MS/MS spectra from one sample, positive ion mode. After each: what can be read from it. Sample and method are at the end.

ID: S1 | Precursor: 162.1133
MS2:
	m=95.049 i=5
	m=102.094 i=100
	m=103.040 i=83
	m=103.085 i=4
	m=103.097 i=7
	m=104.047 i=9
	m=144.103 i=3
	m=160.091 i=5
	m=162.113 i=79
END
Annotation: Ion formula C7H16NO3+; adduct and structure open. This scan alone may not settle the call. Eluted at 17 s.

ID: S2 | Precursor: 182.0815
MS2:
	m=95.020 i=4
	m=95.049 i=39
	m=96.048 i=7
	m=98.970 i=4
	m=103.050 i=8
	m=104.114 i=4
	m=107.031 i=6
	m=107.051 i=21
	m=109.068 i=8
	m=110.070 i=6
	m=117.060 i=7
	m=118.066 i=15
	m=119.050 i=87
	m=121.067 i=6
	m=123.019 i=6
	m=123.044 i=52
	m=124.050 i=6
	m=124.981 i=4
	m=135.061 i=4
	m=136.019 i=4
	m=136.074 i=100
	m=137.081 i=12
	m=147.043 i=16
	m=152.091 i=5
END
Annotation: Likely formula C9H11NO3 ([M+H]+, ion C9H12NO3+). This scan alone may not settle the call. (p = 0.83). Eluted at 20 s.
Candidates for C9H11NO3 [M+H]+, with the chance of each: o-Tyrosine, NC(Cc1ccccc1O)C(=O)O 30%; Tyrosine, NC(Cc1ccc(O)cc1)C(=O)O 16%; 1-(aminomethyl)-1,3-dihydro-2-benzofuran-5,6-diol, NCC1OCc2cc(O)c(O)cc21 4%; 3-Hydroxyphenylalanine, NC(Cc1cccc(O)c1)C(=O)O 3%; other 47%
Peaks: m/z 95.049 C6H7O+ (loss of C3H5NO2); m/z 118.066 C8H8N+ (loss of CH2O2 + H2O); m/z 119.050 C8H7O+ (loss of CH5NO2); m/z 123.044 C7H7O2+ (loss of C2H5NO); m/z 147.043 C9H7O2+ (loss of H2O + NH3)

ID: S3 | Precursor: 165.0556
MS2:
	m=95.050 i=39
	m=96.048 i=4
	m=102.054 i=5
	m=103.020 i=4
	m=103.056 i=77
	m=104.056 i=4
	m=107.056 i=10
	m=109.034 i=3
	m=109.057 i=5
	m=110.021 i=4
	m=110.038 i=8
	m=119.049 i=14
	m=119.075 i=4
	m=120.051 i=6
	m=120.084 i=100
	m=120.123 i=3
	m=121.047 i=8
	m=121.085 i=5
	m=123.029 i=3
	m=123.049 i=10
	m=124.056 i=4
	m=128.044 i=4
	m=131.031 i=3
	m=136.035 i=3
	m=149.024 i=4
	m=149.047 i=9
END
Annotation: Tentative composition C9H9O3+. This scan alone may not settle the call. Much of the strong signal is not assigned to this ion. Eluted at 23 s.

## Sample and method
Source given for the study: animalia
Acquired on: maXis
Preparation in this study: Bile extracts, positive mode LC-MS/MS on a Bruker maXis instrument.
Material: bile
Method: positive mode LC-MS/MS, maXis
Data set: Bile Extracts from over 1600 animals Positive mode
